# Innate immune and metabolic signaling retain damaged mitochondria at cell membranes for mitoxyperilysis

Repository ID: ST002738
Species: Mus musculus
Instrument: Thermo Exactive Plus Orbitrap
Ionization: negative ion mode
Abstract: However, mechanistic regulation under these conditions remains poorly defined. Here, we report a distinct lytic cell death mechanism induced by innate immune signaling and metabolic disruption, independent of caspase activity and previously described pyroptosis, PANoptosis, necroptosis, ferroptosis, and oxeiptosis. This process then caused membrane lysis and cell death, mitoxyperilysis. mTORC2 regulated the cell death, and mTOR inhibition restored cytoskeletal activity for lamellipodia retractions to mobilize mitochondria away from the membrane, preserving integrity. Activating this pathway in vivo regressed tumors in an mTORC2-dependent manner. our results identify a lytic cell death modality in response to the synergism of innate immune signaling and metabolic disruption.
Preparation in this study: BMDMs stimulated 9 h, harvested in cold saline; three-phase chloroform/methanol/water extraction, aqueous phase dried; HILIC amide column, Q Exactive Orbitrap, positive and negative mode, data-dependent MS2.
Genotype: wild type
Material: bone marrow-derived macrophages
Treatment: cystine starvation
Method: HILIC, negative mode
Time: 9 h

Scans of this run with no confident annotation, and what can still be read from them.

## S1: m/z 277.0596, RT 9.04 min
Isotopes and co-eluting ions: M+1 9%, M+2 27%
#1 73.0403(18) [C2H5N2O-]
#2 111.0891(22)
#3 125.0357(100) [C5H5N2O2-]
#4 166.9904(24) [C8H4ClO2-]
#5 225.7704(22)
#6 235.2124(26)
What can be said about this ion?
Tentatively Thymidine, Cc1cn(C2CC(O)C(CO)O2)c(=O)[nH]c1=O (C10H14N2O5, [M+Cl]-).
Ranked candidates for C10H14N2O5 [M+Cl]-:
  Thymidine, Cc1cn(C2CC(O)C(CO)O2)c(=O)[nH]c1=O 0.64
  none of these 0.36

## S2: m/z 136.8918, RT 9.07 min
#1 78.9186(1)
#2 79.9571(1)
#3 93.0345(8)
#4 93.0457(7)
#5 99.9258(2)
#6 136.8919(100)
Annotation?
Reads as inorganic or metal-containing ion. This scan alone may not settle the call.

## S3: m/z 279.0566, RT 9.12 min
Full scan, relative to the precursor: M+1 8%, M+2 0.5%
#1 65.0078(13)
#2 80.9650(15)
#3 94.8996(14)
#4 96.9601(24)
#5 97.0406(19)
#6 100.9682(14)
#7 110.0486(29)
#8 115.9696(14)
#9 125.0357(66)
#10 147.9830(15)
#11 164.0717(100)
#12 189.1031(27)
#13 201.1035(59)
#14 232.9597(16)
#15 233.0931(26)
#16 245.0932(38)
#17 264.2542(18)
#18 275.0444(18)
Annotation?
The ion is C10H14ClN2O5-. What was isolated is the M+2 isotope of that ion.
